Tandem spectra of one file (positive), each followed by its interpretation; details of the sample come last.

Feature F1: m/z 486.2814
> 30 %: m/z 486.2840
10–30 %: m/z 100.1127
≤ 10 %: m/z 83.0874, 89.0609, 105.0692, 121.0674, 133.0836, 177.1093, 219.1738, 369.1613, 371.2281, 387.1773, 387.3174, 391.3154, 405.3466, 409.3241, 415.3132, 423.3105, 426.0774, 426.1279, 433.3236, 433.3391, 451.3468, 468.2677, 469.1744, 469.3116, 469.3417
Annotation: Fragments with one fitting formula: 105.0692 C8H9+, 100.1127 C6H14N+. Formula: undetermined. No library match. RT = 0.5 min

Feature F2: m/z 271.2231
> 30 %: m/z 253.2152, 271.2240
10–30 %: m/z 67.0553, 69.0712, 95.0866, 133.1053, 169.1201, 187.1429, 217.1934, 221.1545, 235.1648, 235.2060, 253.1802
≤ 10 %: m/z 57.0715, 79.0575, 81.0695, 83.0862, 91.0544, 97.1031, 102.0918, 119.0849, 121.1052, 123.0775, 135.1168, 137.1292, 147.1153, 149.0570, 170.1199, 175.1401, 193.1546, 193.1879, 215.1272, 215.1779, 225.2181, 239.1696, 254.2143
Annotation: Formula: undetermined. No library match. RT = 0.7 min

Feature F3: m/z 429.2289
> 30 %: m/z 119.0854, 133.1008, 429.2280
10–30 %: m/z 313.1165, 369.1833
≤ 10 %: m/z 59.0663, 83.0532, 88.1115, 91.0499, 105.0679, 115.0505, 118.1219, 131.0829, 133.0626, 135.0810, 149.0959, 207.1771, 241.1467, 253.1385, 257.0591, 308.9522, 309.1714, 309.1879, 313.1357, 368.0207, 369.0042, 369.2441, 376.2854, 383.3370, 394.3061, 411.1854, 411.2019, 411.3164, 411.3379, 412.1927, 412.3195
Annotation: Fragments with one fitting formula: 135.0810 C9H11O+, 133.1008 C10H13+, 119.0854 C9H11+. Formula: undetermined. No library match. RT = 0.7 min

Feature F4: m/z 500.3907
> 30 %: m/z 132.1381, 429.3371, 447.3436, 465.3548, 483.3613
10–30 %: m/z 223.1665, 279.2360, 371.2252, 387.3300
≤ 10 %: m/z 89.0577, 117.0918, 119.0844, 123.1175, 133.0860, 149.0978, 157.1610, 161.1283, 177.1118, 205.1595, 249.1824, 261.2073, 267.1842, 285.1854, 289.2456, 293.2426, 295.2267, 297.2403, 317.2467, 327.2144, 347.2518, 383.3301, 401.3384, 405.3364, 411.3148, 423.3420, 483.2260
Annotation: Mass differences fit H2O + NH3 to 465.3548. Fragments with one fitting formula: 132.1381 C7H18NO+. Formula: undetermined. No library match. RT = 0.8 min

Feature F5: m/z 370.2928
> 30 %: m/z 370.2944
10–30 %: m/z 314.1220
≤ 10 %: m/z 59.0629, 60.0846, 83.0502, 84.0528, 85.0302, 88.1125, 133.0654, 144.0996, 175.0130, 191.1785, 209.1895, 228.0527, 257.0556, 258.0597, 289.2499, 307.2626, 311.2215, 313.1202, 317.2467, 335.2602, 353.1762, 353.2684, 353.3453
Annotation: Mass differences fit NH3 to 353.2684, C3H9N to 311.2215. The ion is C21H40NO4+. RT = 0.8 min

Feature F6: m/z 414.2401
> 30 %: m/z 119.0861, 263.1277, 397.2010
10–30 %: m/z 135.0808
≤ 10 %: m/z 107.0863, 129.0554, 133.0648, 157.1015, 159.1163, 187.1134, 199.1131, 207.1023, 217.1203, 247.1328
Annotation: Fragments with one fitting formula: 135.0808 C9H11O+, 119.0861 C9H11+, 107.0863 C8H11+. Tentative formulas, best first: C20H36N3O4S+, score 0.08. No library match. RT = 0.9 min

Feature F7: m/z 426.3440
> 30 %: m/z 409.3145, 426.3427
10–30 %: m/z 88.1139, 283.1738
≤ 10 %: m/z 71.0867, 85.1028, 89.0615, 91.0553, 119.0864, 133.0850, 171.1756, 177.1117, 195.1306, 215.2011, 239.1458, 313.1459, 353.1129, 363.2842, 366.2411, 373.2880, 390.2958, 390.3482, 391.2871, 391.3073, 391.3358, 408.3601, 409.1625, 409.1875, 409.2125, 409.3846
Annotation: Ion C21H48NO7+, likely [M+NH4]+ of C21H44O7; structure open. Class: Organooxygen compounds. RT = 0.9 min.
Ranked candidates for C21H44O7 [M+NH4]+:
  0.45 CCCCCCCCCOCCOCCOCCOCCOCCOCCO
  0.55 something else

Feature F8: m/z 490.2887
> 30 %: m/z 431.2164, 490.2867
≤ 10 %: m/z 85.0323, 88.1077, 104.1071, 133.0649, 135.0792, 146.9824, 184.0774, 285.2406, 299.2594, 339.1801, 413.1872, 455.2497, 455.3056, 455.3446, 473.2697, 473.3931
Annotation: Mass differences fit C3H9N to 431.2164. Fragments with one fitting formula: 104.1071 C5H14NO+. Often a marker: 104.1071 (choline); isomers are possible. Formula: undetermined. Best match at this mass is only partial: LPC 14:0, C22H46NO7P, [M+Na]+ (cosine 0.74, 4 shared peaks). RT = 1.0 min

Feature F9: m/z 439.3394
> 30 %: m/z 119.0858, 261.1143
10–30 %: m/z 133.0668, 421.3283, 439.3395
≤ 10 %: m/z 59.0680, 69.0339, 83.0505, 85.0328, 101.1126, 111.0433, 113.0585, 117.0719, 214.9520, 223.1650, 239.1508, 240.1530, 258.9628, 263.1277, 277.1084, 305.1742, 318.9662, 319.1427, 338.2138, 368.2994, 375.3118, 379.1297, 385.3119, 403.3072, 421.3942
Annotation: Mass differences fit H2O to 421.3283. Fragments with one fitting formula: 119.0858 C9H11+. Formula: undetermined. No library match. RT = 1.1 min

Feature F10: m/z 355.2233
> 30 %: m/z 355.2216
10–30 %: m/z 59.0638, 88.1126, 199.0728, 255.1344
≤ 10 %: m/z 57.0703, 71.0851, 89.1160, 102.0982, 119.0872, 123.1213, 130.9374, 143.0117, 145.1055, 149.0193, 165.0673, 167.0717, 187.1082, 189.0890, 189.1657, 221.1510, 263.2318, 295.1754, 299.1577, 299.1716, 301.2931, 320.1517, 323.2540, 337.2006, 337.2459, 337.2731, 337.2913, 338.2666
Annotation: Fragments with one fitting formula: 88.1126 C5H14N+, 57.0703 C4H9+. Formula: undetermined. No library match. RT = 1.1 min

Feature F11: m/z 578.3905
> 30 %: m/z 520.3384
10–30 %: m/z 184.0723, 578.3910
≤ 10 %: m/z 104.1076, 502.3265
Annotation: Formula: undetermined. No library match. RT = 1.2 min

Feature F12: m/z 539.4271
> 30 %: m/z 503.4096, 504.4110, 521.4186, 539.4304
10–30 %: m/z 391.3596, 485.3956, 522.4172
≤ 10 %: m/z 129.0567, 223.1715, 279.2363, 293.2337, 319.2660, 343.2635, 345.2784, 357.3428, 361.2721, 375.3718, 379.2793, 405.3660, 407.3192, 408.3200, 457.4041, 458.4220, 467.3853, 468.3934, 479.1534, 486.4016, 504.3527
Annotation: Mass differences fit H2O to 521.4186, 2 H2O to 503.4096, 3 H2O to 485.3956. Formula: undetermined. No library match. RT = 1.5 min

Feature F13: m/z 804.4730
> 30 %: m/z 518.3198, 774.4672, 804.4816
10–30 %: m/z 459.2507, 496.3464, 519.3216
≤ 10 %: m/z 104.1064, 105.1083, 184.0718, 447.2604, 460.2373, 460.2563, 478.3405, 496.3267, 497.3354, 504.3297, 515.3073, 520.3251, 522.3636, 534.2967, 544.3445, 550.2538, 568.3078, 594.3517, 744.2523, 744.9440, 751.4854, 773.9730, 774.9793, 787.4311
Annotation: Mass differences fit CH2O to 774.4672. Fragments with one fitting formula: 104.1064 C5H14NO+. Often a marker: 104.1064 (choline); isomers are possible. Formula: undetermined. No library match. RT = 1.6 min

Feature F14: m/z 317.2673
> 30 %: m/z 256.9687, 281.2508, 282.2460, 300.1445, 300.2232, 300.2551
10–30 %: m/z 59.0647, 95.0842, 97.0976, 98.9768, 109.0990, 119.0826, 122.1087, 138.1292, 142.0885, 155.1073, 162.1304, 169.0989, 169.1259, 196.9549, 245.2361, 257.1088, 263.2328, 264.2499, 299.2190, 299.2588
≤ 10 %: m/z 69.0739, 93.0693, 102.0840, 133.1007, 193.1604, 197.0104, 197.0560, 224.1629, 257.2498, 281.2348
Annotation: Mass differences fit H2O to 299.2588. Best ion formula, uncertain: C18H37O4+. RT = 1.9 min

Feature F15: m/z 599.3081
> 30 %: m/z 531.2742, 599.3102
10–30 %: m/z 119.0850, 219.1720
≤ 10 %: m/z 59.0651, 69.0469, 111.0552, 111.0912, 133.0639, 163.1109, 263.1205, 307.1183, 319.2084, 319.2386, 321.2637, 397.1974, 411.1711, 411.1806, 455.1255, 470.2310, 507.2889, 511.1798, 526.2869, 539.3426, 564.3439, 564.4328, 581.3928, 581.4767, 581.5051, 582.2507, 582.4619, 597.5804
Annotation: Fragments with one fitting formula: 119.0850 C9H11+, 111.0912 C6H11N2+. Formula: undetermined. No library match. RT = 2.1 min

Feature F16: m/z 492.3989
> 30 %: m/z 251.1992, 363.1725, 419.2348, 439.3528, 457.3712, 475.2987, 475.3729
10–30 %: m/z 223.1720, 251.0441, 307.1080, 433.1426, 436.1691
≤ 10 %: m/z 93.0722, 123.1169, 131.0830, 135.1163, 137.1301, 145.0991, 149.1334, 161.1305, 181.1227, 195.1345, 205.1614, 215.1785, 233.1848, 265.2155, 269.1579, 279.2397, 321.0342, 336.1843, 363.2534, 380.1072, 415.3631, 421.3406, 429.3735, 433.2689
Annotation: Mass differences fit NH3 to 475.3729. Fragments with one fitting formula: 135.1163 C10H15+, 123.1169 C9H15+. Formula: undetermined. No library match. RT = 2.1 min

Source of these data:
Sample metadata: run type: pooled QC
Dataset: Metabolomics Workbench ST000819 - GNPS - Looking for changes in lipid levels with knock out of ACADM (shACADM) (part II)
